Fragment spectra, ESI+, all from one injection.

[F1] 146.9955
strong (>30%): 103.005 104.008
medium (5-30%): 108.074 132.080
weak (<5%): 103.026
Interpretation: Ion formula probably C4H4ClN2O2+. Some main peaks are unassigned, so the spectrum may be mixed. tR 59 s.

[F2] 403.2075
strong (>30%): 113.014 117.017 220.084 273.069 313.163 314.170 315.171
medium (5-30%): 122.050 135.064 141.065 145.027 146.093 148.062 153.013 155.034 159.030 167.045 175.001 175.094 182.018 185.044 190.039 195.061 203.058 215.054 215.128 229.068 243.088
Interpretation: No formula scored well. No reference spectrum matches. tR 175 s.

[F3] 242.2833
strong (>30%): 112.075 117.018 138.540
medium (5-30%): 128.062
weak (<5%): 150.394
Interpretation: Ion formula probably C16H36N+. Some main peaks are unassigned, so the spectrum may be mixed. tR 208 s.

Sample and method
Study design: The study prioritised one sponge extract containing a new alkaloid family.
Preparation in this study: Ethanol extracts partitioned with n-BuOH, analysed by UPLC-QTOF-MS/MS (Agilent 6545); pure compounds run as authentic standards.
Sample: run type: standard; method: UPLC-QTOF MS/MS, Agilent 6545
Data set: Marine Specimens Lab
